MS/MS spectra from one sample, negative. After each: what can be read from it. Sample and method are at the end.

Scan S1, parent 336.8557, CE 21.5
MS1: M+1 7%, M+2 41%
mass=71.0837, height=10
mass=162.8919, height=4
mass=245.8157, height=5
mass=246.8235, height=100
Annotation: Reads as inorganic or metal-containing ion. A better scan would help confirm this. Estimated probability 0.78. tR 29.9 min.

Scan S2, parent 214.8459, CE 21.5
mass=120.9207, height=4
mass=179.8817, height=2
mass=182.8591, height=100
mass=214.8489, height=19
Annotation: Reads as inorganic or metal-containing ion. A better scan would help confirm this. Estimated probability 0.78. The spectrum may be mixed. tR 29.9 min.

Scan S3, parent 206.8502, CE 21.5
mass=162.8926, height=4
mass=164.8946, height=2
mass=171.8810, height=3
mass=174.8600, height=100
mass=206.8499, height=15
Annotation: Reads as inorganic or metal-containing ion. Estimated probability 0.80. tR 29.9 min.

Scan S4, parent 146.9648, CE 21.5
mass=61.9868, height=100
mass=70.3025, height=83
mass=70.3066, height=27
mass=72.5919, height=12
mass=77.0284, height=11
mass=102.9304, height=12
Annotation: Reads as inorganic or metal-containing ion. A better scan would help confirm this. Estimated probability 0.78. tR 29.9 min.

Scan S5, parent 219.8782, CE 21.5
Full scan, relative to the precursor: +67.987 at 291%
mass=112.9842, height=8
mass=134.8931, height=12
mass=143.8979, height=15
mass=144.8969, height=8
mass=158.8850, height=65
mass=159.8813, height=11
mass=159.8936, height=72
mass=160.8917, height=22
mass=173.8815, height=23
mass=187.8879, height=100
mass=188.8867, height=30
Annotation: Reads as inorganic or metal-containing ion. Estimated probability 0.80. tR 29.9 min.

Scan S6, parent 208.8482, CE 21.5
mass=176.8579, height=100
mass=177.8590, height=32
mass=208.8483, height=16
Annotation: Reads as inorganic or metal-containing ion. Estimated probability 0.80. tR 29.9 min.

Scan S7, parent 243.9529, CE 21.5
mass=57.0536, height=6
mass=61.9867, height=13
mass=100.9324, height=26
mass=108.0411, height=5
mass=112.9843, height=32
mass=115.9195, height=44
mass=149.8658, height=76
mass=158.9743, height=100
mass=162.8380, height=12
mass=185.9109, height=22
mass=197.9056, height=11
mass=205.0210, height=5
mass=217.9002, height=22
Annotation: Reads as inorganic or metal-containing ion. Estimated probability 0.80. The spectrum may be mixed. tR 29.9 min.

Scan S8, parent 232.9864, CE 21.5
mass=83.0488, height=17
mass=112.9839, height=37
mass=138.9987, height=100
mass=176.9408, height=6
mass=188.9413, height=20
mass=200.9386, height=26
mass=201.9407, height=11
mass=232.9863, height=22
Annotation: Reads as inorganic or metal-containing ion. A better scan would help confirm this. Estimated probability 0.78. The spectrum may be mixed. tR 29.9 min.

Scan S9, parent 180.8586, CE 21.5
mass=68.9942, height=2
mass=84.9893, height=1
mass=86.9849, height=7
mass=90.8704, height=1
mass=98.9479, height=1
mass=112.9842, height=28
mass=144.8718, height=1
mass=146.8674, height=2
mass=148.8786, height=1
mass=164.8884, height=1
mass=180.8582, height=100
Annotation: Reads as inorganic or metal-containing ion. Estimated probability 0.80. The spectrum may be mixed. tR 30.0 min.

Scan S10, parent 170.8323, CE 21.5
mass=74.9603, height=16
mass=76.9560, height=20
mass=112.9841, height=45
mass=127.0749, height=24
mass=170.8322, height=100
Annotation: Reads as inorganic or metal-containing ion. Estimated probability 0.80. The spectrum may be mixed. tR 30.0 min.

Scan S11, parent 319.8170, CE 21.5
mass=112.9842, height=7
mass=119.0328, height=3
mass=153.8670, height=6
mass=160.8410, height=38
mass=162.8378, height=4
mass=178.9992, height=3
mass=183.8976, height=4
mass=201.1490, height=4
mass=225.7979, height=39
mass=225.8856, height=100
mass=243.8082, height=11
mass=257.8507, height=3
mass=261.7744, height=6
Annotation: Reads as inorganic or metal-containing ion. Estimated probability 0.80. The spectrum may be mixed. tR 30.0 min.

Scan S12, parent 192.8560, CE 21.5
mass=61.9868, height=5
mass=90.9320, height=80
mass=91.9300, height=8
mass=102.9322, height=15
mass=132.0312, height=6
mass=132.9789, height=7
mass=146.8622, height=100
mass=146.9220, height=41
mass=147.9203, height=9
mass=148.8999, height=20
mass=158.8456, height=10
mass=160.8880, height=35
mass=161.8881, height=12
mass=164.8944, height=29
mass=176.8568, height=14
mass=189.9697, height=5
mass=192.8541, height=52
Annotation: Reads as inorganic or metal-containing ion. Estimated probability 0.80. The spectrum may be mixed. tR 30.0 min.

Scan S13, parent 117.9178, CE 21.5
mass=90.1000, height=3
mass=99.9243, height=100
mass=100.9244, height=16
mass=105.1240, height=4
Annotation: Reads as inorganic or metal-containing ion. A better scan would help confirm this. Estimated probability 0.78. The spectrum may be mixed. tR 30.0 min.

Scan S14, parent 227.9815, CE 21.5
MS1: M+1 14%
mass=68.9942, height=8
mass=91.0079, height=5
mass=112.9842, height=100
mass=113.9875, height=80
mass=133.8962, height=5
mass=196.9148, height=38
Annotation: Reads as inorganic or metal-containing ion. Estimated probability 0.80. tR 30.0 min.

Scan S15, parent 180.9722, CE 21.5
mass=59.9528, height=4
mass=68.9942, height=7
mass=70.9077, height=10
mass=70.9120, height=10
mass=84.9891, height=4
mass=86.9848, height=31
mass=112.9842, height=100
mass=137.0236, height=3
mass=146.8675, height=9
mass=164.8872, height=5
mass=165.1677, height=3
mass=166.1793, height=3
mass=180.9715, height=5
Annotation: Reads as inorganic or metal-containing ion. Estimated probability 0.80. The spectrum may be mixed. tR 30.0 min.

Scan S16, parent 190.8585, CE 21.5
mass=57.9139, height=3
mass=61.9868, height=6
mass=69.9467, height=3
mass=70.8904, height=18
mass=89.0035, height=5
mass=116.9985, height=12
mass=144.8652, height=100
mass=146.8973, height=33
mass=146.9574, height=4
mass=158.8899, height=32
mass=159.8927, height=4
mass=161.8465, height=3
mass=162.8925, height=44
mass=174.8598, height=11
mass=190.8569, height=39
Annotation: Reads as inorganic or metal-containing ion. Estimated probability 0.80. The spectrum may be mixed. tR 30.0 min.

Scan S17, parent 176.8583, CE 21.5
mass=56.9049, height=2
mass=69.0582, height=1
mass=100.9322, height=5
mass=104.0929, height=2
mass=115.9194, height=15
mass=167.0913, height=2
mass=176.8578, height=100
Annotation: Reads as inorganic or metal-containing ion. Estimated probability 0.65. tR 30.0 min.

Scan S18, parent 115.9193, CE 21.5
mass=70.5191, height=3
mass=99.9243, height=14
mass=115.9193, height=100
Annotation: Reads as inorganic or metal-containing ion. A better scan would help confirm this. Estimated probability 0.78. tR 30.0 min.

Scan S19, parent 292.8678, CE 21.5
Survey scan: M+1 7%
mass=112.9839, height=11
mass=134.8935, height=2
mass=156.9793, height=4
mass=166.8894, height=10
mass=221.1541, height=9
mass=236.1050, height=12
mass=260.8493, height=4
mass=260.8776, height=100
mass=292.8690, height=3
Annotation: Reads as inorganic or metal-containing ion. Estimated probability 0.80. tR 30.0 min.

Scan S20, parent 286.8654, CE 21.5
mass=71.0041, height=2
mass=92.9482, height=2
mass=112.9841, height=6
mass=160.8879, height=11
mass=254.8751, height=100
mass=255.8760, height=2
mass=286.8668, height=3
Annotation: Reads as inorganic or metal-containing ion. A better scan would help confirm this. Estimated probability 0.78. tR 30.0 min.

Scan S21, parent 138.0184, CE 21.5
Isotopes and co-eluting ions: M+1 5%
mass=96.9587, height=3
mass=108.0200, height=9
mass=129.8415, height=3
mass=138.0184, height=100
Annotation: Reads as inorganic or metal-containing ion. A better scan would help confirm this. Estimated probability 0.78. tR 30.0 min.

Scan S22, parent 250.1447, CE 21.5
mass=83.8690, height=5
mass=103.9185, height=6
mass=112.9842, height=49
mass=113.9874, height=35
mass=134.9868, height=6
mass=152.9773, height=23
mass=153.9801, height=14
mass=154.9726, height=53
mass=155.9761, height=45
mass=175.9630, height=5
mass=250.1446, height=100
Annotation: Reads as inorganic or metal-containing ion. Estimated probability 0.80. The spectrum may be mixed. tR 30.0 min.

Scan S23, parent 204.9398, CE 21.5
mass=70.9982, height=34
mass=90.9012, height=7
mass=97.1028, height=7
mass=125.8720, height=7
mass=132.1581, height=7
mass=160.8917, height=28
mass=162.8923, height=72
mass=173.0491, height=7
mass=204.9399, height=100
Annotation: Reads as inorganic or metal-containing ion. Estimated probability 0.80. tR 30.0 min.

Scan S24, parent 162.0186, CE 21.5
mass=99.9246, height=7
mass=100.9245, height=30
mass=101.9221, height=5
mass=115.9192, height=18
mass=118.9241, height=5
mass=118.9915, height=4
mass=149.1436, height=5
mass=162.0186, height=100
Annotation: Reads as inorganic or metal-containing ion. Estimated probability 0.80. tR 30.0 min.

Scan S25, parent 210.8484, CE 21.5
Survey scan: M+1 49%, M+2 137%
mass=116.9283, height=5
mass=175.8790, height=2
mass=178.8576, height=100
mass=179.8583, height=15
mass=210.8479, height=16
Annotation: Reads as inorganic or metal-containing ion. Estimated probability 0.80. tR 30.0 min.

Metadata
Sample origin: Solanum lycopersicum
Mass spectrometer: Thermo Q Exactive Plus Orbitrap
Extract: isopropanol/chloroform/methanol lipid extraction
Method: C30 reversed phase, negative mode
Strain: Moneymaker
Treatment: hypoxia (48 h waterlogging)
Material: roots
Dataset: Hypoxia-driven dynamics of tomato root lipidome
